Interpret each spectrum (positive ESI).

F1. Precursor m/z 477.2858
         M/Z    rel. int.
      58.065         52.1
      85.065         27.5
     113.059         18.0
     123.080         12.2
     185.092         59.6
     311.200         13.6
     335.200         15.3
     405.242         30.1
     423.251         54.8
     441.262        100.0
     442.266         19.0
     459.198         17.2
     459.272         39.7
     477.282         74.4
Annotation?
Low-mass fragments fit 123.080 C8H11O+, 113.059 C6H9O2+, 85.065 C5H9O+, 58.065 C3H8N+. tR 4.4 min.

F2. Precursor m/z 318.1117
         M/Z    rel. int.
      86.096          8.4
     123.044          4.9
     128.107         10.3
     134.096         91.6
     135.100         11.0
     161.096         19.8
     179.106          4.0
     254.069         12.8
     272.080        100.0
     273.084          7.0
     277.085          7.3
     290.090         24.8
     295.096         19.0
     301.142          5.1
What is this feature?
Low-mass fragments fit 134.096 C9H12N+, 128.107 C7H14NO+, 86.096 C5H12N+. tR 4.4 min.

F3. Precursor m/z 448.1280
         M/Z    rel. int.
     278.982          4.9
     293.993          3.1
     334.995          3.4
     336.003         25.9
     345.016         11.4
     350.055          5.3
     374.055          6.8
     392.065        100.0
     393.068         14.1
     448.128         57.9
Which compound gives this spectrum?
Likely metal adduct ion. Estimated probability 0.50. tR 4.5 min.

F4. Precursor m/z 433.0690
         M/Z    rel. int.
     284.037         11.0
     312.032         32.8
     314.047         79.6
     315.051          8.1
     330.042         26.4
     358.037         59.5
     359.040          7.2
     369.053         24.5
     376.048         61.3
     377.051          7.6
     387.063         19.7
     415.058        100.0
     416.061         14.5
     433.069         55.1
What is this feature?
Probably not a sample metabolite as such: iron adduct ion, FeC18H21N2O7+. Estimated probability 0.57. tR 4.5 min.

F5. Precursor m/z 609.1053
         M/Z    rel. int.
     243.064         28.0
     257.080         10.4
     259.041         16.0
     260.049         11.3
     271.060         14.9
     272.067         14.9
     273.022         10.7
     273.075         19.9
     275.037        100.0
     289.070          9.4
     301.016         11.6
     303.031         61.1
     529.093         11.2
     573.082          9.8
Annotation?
Ion formula probably C30H25O12S+. This scan alone may not settle the call. Estimated probability 0.79. tR 4.6 min.
Peak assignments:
243.064 = C14H11O4+
257.080 = C15H13O4+
259.041 = C14H11O3S+
260.049 = C14H12O3S+•
271.060 = C15H11O5+
272.067 = C15H12O5+•
273.022 = C14H9O4S+
273.075 = C15H13O5+
275.037 = C14H11O4S+
289.070 = C15H13O6+
301.016 = C15H9O5S+
303.031 = C15H11O5S+
529.093 = C29H21O8S+ loss of CH4O4
573.082 = C30H21O10S+ loss of 2 H2O

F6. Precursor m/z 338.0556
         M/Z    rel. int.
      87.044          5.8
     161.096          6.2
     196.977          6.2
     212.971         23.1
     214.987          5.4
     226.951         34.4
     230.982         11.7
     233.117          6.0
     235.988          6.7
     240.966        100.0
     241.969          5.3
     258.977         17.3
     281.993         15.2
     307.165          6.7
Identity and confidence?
Likely inorganic or metal-containing ion. Estimated probability 0.80. tR 4.6 min.

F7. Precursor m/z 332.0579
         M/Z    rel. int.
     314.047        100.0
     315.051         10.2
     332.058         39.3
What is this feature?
Ion formula probably C16H14NO5S+. Estimated probability 0.51. tR 4.6 min.
Peak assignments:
314.047 = C16H12NO4S+ loss of H2O
332.058 = C16H14NO5S+ (precursor)
Possible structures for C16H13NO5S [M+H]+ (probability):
Altenusinoide B, COc1cc(O)c(C(=O)O)c(-c2cc(O)c3ncsc3c2C)c1: 0.17
Altenusinoide A, COc1cc(O)c(C(=O)O)c(-c2c(C)cc(O)c3ncsc23)c1: 0.10
something else: 0.73

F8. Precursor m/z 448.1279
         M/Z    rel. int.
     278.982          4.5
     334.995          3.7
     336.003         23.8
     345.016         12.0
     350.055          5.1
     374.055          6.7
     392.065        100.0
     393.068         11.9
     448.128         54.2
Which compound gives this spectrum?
Likely metal adduct ion. Estimated probability 0.50. tR 4.6 min.

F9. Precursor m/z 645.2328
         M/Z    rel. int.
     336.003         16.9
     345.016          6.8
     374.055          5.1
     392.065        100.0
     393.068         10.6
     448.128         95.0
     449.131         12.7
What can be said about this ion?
Ion formula probably C33H39O13+. What was isolated is the M+2 isotope of that ion. tR 4.6 min.

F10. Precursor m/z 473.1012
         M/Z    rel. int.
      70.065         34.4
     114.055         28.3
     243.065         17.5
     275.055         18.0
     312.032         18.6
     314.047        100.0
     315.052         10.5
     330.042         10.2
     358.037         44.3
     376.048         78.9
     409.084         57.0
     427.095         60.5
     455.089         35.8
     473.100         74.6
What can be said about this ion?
Ion C22H21N2O8S+, likely [M+H]+ of C22H20N2O8S; structure open. Estimated probability 0.80. tR 4.7 min.
Peak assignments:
70.065 = C4H8N+
114.055 = C5H8NO2+
275.055 = C14H11O6+ loss of C8H10N2O2S
312.032 = C16H10NO4S+ loss of C6H11NO4
314.047 = C16H12NO4S+ loss of C6H9NO4
330.042 = C16H12NO5S+ loss of C6H9NO3
358.037 = C17H12NO6S+ loss of C5H9NO2
376.048 = C17H14NO7S+ loss of C5H7NO
409.084 = C21H17N2O5S+ loss of CH2O2 + H2O
427.095 = C21H19N2O6S+ loss of CH2O2
455.089 = C22H19N2O7S+ loss of H2O
473.100 = C22H21N2O8S+ (precursor)

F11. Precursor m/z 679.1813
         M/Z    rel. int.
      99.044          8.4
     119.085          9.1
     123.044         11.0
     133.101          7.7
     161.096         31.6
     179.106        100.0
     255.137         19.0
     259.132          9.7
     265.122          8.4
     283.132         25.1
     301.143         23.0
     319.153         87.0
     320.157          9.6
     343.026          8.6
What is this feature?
Ranked ion formulas (unconfirmed): C26H35N2O19+, score 0.49; C29H36NaO17+, score 0.13. Low-mass fragments fit 133.101 C10H13+, 123.044 C7H7O2+, 119.085 C9H11+, 99.044 C5H7O2+. tR 4.7 min.

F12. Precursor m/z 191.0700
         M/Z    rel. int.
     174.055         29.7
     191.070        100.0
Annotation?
The ion is C11H11O3+. This scan alone may not settle the call. tR 4.7 min.

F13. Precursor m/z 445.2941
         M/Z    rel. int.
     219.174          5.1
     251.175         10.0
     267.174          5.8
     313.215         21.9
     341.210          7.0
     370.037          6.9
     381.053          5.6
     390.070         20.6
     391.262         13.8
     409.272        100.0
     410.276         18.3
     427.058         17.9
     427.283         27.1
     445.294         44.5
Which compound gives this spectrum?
Ion C27H41O5+, likely [M+H]+ of C27H40O5; structure open. Estimated probability 0.78. tR 4.7 min.
Peak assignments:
219.174 = C15H23O+
267.174 = C19H23O+ loss of C8H18O4
313.215 = C21H29O2+ loss of C6H12O3
341.210 = C22H29O3+ loss of C5H12O2
391.262 = C27H35O2+ loss of 3 H2O
409.272 = C27H37O3+ loss of 2 H2O
427.283 = C27H39O4+ loss of H2O
445.294 = C27H41O5+ (precursor)

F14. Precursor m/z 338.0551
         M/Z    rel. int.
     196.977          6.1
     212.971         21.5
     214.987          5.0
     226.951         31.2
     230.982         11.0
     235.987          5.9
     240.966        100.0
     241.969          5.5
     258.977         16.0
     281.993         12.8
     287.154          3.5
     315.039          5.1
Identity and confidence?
Likely inorganic or metal-containing ion. Estimated probability 0.80. tR 4.8 min.

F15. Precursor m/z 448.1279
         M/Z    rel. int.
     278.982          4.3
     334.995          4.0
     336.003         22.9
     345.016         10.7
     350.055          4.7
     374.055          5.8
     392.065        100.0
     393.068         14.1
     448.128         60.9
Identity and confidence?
Likely metal adduct ion. Estimated probability 0.50. tR 4.8 min.

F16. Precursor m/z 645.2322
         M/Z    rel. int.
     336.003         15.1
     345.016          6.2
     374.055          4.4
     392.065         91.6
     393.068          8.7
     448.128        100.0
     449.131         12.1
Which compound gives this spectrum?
Ion formula probably C33H39O13+. What was isolated is the M+2 isotope of that ion. tR 4.8 min.

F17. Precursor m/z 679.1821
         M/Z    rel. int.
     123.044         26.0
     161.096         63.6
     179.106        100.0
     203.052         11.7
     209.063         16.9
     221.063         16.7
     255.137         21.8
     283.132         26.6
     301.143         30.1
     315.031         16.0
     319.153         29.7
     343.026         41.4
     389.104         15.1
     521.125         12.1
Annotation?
Ranked ion formulas (unconfirmed): C29H36NaO17+, score 0.26. Low-mass fragments fit 123.044 C7H7O2+. tR 4.9 min.

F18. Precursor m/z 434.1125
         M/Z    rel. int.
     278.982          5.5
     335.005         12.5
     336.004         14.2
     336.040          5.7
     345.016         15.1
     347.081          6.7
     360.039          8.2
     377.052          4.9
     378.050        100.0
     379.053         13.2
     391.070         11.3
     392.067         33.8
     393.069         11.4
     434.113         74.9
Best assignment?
Losses from the precursor: C3H6 to 392.067, C4H8 to 378.050. tR 4.9 min.

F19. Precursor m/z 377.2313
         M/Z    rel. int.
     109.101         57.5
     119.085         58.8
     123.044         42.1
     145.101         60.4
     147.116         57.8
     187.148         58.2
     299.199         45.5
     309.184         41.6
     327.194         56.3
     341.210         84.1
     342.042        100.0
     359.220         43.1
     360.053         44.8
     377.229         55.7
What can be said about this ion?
Losses from the precursor: H2O to 359.220, 2 H2O to 341.210. Low-mass fragments fit 147.116 C11H15+, 145.101 C11H13+, 123.044 C7H7O2+, 119.085 C9H11+, 109.101 C8H13+. tR 4.9 min.

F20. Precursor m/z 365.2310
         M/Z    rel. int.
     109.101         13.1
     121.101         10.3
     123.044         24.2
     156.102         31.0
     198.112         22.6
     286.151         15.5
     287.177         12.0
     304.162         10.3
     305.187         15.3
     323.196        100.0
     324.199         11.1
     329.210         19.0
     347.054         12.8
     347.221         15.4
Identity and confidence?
Ion C21H33O5+, likely [M+H]+ of C21H32O5; structure open. Much of the strong signal is not assigned to this ion. tR 5.0 min.

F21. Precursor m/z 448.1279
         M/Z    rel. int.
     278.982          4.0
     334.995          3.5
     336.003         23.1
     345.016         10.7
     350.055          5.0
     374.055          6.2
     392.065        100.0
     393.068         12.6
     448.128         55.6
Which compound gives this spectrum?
Likely metal adduct ion. Estimated probability 0.50. tR 5.0 min.

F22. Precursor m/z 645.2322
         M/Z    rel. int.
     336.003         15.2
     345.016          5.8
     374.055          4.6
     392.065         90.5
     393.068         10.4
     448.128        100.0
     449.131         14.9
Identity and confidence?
Ion formula probably C33H39O13+. What was isolated is the M+2 isotope of that ion. tR 5.0 min.

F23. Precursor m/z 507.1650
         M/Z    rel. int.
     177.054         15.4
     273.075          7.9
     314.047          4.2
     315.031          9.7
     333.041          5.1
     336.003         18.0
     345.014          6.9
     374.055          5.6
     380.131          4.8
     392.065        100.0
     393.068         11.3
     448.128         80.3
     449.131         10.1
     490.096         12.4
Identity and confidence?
No annotation. tR 5.0 min.

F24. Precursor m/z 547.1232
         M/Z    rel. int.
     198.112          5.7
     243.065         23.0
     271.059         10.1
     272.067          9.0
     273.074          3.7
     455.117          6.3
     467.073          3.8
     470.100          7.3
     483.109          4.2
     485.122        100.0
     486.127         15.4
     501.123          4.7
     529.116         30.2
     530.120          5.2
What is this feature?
Ion C29H23O11+, likely [M+H]+ of C29H22O11; structure open. Estimated probability 0.81. tR 5.1 min.
Peak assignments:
243.065 = C14H11O4+
271.059 = C15H11O5+
485.122 = C28H21O8+ loss of CH2O3

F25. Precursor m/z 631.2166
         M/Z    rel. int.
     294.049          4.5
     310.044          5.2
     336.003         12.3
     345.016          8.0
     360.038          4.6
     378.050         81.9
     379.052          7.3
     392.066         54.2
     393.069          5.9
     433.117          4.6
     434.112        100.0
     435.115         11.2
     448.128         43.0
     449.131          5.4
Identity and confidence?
No annotation. tR 5.1 min.

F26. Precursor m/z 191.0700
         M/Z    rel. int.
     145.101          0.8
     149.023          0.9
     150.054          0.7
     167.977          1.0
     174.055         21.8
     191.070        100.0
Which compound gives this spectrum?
The ion is C11H11O3+. This scan alone may not settle the call. tR 5.1 min.

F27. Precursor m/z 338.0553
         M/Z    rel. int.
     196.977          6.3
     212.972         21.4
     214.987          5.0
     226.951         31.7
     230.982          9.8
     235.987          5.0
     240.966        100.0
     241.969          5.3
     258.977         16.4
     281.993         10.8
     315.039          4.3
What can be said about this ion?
Likely inorganic or metal-containing ion. Estimated probability 0.80. tR 5.1 min.

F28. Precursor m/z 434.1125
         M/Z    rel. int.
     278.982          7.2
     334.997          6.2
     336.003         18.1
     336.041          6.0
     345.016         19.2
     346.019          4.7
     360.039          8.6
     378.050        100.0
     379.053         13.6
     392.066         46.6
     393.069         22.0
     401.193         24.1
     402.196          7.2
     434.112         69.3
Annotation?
Losses from the precursor: C3H6 to 392.066, C4H8 to 378.050. tR 5.2 min.

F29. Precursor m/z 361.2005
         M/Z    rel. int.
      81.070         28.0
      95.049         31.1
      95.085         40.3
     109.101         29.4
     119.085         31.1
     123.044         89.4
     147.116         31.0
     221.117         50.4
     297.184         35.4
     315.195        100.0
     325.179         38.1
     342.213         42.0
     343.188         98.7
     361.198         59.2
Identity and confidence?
Ion C21H29O5+, likely [M+H]+ of C21H28O5; structure open. Likely class: Prenol lipids. Estimated probability 0.86. tR 5.3 min.
Peak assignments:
81.070 = C6H9+
95.049 = C6H7O+
95.085 = C7H11+
109.101 = C8H13+
119.085 = C9H11+
123.044 = C7H7O2+
147.116 = C11H15+
221.117 = C13H17O3+ loss of C8H12O2
297.184 = C20H25O2+ loss of CH2O2 + H2O
315.195 = C20H27O3+ loss of CH2O2
325.179 = C21H25O3+ loss of 2 H2O
361.198 = C21H29O5+ (precursor)

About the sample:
Organism: Alternaria
Instrument: Q Exactive
Material: fungal culture extract
Extract: ethyl acetate
Method: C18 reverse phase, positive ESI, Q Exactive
Time: 3 weeks
Title: Chemical and Genetic Fungal Diversity
